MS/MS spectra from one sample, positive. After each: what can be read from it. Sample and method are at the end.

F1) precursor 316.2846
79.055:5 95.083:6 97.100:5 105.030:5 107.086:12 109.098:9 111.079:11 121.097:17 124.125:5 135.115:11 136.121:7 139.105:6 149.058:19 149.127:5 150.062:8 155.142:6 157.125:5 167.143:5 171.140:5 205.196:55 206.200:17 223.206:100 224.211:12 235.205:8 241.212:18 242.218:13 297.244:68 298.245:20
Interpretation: Best ion formula, uncertain: C18H38NO3+. Another ion of the same compound would help confirm this. tR 382 s.

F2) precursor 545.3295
114.064:2 121.105:2 123.117:3[C9H15+] 149.058:5 155.109:3 159.080:3[C11H11O+] 163.073:11[C8H12NaO2+] 175.114:3 177.117:2 194.093:2 205.192:2 219.137:2[C14H19O2+] 221.153:2[C14H21O2+] 233.110:2 261.114:2 279.171:2 291.225:2 295.234:2 307.115:5 315.234:2 335.164:2[C13H28NaO8+] 355.227:2 363.165:8[C16H27O9+] 487.323:5 497.327:2[C24H49O10+ loss of C2HNa] 507.369:4 543.345:2 545.330:100[precursor]
Interpretation: Tentatively polysorbate 20, CCCCCCCCCCCC(=O)OCCOCC(OCCO)C1OCC(OCCO)C1OCCO or a related isomer (C26H50O10, [M+Na]+). This scan alone may not settle the call. (p = 0.66). tR 382 s.
Ranked candidates for C26H50O10 [M+Na]+: polysorbate 20, CCCCCCCCCCCC(=O)OCCOCC(OCCO)C1OCC(OCCO)C1OCCO (0.66); something else (0.34)

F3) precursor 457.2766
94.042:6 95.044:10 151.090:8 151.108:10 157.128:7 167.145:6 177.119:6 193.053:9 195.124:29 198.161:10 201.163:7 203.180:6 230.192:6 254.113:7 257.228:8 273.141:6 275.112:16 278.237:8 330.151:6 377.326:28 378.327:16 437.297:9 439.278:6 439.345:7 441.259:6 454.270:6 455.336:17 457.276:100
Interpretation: Best ion formula, uncertain: C22H42NaO8+. This scan alone may not settle the call. tR 383 s.

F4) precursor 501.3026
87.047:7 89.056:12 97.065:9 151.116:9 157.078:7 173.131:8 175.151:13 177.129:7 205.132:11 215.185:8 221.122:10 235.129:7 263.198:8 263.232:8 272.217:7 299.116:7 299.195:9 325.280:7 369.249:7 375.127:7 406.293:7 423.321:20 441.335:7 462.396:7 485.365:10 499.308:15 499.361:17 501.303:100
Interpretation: The ion is C24H46NaO9+. This scan alone may not settle the call. tR 383 s.

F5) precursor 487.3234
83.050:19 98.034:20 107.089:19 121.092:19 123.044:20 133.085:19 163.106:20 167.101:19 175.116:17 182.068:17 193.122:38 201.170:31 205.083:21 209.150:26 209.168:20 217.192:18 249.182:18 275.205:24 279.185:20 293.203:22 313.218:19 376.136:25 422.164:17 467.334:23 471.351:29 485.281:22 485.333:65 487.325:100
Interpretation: Best ion formula, uncertain: C24H48NaO8+. Another ion of the same compound would help confirm this. tR 383 s.

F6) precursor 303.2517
95.085:10[C7H11+] 97.101:9[C7H13+] 98.102:4 109.100:5[C8H13+] 111.116:18[C8H15+] 123.115:8 137.132:4[C10H17+] 138.136:4 193.194:5[C14H25+] 211.203:29 212.207:3 229.216:8[C14H29O2+ loss of C3H6O2] 247.224:4 285.241:100[C17H33O3+ loss of H2O] 286.242:11 303.251:6[precursor]
Interpretation: Tentatively the lipid MG 14:0 (C17H34O4, [M+H]+). (p = 0.53). tR 384 s.

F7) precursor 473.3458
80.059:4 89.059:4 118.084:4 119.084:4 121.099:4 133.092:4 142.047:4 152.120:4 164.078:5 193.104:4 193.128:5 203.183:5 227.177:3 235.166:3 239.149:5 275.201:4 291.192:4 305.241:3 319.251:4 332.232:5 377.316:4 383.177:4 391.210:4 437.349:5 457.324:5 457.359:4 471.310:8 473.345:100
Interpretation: Best ion formula, uncertain: C26H49O7+. This scan alone may not settle the call. tR 384 s.

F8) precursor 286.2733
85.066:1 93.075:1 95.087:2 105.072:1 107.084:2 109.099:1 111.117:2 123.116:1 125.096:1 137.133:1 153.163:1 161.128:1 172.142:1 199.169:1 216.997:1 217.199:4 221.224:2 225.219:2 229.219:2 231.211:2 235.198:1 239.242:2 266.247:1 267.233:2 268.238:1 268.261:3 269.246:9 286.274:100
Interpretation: C17H36NO2+; most likely C17H35NO2 as [M+H]+. No structure assigned. tR 385 s.

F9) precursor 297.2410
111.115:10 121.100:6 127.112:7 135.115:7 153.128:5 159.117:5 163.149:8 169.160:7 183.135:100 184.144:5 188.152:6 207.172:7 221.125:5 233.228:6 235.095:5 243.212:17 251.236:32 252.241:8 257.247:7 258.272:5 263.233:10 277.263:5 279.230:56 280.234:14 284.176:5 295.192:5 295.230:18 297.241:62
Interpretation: C18H33O3+; most likely C18H32O3 as [M+H]+. No structure assigned. tR 385 s.

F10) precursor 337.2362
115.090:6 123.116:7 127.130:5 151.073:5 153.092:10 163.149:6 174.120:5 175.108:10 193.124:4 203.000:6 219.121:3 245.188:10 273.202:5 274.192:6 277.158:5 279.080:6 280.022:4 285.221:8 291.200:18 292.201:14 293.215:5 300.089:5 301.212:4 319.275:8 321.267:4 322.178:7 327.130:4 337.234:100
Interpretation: The ion is C18H34NaO4+. Another ion of the same compound would help confirm this. tR 386 s.

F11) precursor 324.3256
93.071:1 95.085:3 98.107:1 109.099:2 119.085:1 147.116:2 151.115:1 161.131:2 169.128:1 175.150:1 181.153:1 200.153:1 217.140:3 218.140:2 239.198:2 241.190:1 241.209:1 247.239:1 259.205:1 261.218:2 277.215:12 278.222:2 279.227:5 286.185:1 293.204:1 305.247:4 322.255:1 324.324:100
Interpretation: Best ion formula, uncertain: C21H42NO+. This scan alone may not settle the call. tR 387 s.

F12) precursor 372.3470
115.084:3 217.146:3 268.266:6 283.261:77[C18H35O2+ loss of C4H11NO] 284.265:19 337.285:3 353.279:3 370.281:2 372.347:100[precursor]
Interpretation: Best ion formula, uncertain: C22H46NO3+. This scan alone may not settle the call. (p = 0.69). tR 387 s.
Ranked candidates for C22H46NO3 [M]+: 2-hexadecanoyloxyethyl-(2-hydroxyethyl)-dimethylazanium, CCCCCCCCCCCCCCCC(=O)OCC[N+](C)(C)CCO (0.31); something else (0.69)

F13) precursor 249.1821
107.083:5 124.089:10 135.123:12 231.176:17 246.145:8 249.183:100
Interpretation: The ion is C14H26NaO2+. Another ion of the same compound would help confirm this. tR 389 s.

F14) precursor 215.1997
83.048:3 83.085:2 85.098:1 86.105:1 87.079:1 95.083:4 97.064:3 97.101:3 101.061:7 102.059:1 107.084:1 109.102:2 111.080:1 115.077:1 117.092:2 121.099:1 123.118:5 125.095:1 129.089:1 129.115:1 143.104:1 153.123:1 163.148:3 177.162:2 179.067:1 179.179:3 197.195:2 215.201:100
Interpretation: The ion is C13H27O2+. This scan alone may not settle the call. tR 389 s.

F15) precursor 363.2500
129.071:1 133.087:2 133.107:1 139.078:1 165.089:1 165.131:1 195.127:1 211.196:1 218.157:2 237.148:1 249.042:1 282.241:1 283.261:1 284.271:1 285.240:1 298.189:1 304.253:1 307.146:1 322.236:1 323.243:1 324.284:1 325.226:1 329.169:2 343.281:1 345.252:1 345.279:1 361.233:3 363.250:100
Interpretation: Best ion formula, uncertain: C20H36NaO4+. This scan alone may not settle the call. tR 389 s.

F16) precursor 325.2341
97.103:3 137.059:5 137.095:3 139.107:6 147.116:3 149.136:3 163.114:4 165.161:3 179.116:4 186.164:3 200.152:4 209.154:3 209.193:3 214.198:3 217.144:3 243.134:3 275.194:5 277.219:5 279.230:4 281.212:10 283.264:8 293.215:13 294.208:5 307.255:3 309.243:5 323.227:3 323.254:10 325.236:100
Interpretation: Best ion formula, uncertain: C19H33O4+. This scan alone may not settle the call. tR 390 s.

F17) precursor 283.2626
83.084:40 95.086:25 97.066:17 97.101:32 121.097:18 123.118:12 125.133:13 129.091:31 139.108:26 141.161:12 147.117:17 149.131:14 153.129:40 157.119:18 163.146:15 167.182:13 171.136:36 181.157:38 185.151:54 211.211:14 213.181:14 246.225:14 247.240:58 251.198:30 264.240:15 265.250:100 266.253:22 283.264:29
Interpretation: The ion is C18H35O2+. tR 391 s.

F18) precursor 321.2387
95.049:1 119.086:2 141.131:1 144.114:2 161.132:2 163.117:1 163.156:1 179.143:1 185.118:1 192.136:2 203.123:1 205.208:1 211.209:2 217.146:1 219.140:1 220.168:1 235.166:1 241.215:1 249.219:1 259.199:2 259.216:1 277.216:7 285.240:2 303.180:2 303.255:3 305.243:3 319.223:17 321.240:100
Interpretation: Best ion formula, uncertain: C18H34NaO3+. This scan alone may not settle the call. tR 391 s.

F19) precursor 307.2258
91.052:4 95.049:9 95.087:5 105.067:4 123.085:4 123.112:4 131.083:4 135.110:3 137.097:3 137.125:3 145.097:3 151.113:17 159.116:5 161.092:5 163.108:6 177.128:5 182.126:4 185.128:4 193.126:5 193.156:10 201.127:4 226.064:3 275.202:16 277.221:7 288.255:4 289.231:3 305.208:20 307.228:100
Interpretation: Best ion formula, uncertain: C19H31O3+. tR 392 s.

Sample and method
Organism or sample type: Homo sapiens
MS platform: maXis
Preparation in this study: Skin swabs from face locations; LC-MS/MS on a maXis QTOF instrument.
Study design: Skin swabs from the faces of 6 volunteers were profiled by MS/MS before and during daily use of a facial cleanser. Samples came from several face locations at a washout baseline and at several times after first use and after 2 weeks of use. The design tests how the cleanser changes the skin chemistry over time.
Treatment: Colgate facial cleanser
Time: day 1, 8 hours after first use
Material: facial skin swab
Study: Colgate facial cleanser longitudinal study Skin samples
